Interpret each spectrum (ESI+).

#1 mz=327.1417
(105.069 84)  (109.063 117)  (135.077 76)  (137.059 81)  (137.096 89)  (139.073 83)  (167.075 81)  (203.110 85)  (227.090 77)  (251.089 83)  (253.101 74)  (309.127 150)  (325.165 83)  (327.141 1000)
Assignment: Best ion formula, uncertain: C14H24NaO7+. Observed at 2.7 min.
Peak formulas, by exact mass: 105.069 C8H9+; 109.063 C5H10NaO+; 137.059 C8H9O2+; 137.096 C9H13O+; 139.073 C6H12NaO2+; 227.090 C11H15O5+; 251.089 C11H16NaO5+; 327.141 C14H24NaO7+ (precursor)

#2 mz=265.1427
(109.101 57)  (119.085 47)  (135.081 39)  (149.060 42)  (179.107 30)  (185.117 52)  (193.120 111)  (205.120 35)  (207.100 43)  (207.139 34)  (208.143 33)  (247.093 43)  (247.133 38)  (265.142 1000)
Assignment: Precursor loses H2O to 247.133, C2H4O2 to 205.120, C6H10O4 to 119.085. By mass alone: 119.085 C9H11+, 109.101 C8H13+. Observed at 2.8 min.

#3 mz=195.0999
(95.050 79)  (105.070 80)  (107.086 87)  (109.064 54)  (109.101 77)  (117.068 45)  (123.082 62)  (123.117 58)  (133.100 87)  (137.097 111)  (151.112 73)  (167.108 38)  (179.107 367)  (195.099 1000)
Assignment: By mass alone: 123.117 C9H15+, 109.101 C8H13+. Observed at 2.8 min.

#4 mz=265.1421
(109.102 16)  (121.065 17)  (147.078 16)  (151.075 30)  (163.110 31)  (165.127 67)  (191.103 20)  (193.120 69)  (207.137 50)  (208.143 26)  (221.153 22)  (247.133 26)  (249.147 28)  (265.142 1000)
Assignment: Precursor loses CO2 to 221.153. By mass alone: 109.102 C8H13+. Observed at 2.8 min.

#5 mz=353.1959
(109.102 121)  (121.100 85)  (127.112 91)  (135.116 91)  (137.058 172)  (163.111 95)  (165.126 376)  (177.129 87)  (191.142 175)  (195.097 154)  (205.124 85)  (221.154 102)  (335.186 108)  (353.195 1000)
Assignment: Ion C19H29O6+, likely [M+H]+ of C19H28O6; structure open. Observed at 2.9 min.

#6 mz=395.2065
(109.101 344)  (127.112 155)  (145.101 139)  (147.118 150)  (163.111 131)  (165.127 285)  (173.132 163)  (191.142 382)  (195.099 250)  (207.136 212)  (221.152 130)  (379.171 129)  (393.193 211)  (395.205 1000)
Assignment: By mass alone: 173.132 C13H17+, 147.118 C11H15+, 109.101 C8H13+. Formula candidates: C19H32NaO7+ (90% of fragment height). Observed at 2.9 min.

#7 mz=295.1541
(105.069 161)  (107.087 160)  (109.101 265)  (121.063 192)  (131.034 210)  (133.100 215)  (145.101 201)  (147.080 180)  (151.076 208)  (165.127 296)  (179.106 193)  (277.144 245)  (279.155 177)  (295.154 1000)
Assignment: Ion C16H23O5+, likely [M+H]+ of C16H22O5; structure open. Observed at 2.9 min.
Peak formulas, by exact mass: 105.069 C8H9+; 109.101 C8H13+; 131.034 C5H7O4+; 147.080 C10H11O+; 151.076 C9H11O2+; 165.127 C11H17O+; 179.106 C11H15O2+; 277.144 C16H21O4+; 295.154 C16H23O5+ (precursor)

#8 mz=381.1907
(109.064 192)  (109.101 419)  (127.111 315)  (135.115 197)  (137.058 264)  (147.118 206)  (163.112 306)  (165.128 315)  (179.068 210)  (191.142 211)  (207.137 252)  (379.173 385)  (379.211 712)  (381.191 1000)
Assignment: By mass alone: 147.118 C11H15+, 109.101 C8H13+. Observed at 2.9 min.

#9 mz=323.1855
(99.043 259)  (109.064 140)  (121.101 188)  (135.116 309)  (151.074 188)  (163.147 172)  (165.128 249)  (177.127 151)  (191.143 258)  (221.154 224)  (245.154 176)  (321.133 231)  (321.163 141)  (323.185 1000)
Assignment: Best ion formula, uncertain: C18H27O5+. Observed at 2.9 min.
Peak formulas, by exact mass: 99.043 C5H7O2+; 109.064 C7H9O+; 135.116 C10H15+; 163.147 C12H19+; 165.128 C11H17O+; 177.127 C12H17O+; 221.154 C14H21O2+; 245.154 C16H21O2+; 323.185 C18H27O5+ (precursor)

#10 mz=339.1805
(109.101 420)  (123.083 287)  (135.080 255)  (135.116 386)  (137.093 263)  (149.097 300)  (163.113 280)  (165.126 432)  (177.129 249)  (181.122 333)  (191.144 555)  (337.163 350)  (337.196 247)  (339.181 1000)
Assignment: Best ion formula, uncertain: C18H27O6+. Observed at 2.9 min.
Peak formulas, by exact mass: 109.101 C8H13+; 135.116 C10H15+; 149.097 C10H13O+; 181.122 C11H17O2+; 339.181 C18H27O6+ (precursor)

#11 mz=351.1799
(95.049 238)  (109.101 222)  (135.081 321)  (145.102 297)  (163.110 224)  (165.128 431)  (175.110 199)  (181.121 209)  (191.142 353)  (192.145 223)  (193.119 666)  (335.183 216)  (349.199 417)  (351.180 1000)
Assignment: Best ion formula, uncertain: C19H27O6+. This scan alone may not settle the call. Observed at 3.0 min.
Peak formulas, by exact mass: 95.049 C6H7O+; 109.101 C8H13+; 165.128 C11H17O+; 175.110 C12H15O+; 181.121 C11H17O2+; 351.180 C19H27O6+ (precursor)

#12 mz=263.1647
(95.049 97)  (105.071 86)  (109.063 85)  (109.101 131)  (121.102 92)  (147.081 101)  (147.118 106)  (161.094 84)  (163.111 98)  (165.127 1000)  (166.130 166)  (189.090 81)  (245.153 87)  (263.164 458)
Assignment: Ion C16H23O3+, likely [M+H]+ of C16H22O3; structure open. Observed at 3.1 min.
Peak formulas, by exact mass: 95.049 C6H7O+; 109.101 C8H13+; 147.118 C11H15+; 165.127 C11H17O+; 189.090 C12H13O2+; 245.153 C16H21O2+; 263.164 C16H23O3+ (precursor)

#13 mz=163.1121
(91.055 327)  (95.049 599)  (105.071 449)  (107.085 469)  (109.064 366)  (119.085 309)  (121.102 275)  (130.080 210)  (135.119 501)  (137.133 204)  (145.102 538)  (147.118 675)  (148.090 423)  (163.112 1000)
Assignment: The ion is C11H15O+. This ion alone may not settle the call. Observed at 3.3 min.
Peak formulas, by exact mass: 91.055 C7H7+; 95.049 C6H7O+; 105.071 C8H9+; 107.085 C8H11+; 109.064 C7H9O+; 119.085 C9H11+

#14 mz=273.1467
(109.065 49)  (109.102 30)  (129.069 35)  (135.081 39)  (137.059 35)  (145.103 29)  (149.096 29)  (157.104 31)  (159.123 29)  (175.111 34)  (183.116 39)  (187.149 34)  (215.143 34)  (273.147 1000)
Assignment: Best ion formula, uncertain: C15H22NaO3+. Observed at 3.3 min.
Peak formulas, by exact mass: 109.065 C7H9O+; 109.102 C8H13+; 137.059 C8H9O2+; 149.096 C10H13O+; 175.111 C12H15O+; 183.116 C14H15+; 187.149 C14H19+; 215.143 C15H19O+; 273.147 C15H22NaO3+ (precursor)

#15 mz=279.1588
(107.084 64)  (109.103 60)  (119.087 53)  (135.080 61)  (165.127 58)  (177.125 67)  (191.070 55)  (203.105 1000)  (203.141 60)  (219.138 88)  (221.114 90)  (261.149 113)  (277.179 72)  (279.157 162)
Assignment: Best ion formula, uncertain: C16H23O4+. The call may need more than this one scan. Observed at 3.4 min.

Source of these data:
Species: Cyanobacteria
Acquired on: maXis
Study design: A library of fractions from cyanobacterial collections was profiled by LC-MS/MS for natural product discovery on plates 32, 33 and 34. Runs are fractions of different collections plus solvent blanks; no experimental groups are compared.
Data set: Cyanobacteria Plate 32 33 34
Tags: cyanobacterial extracts
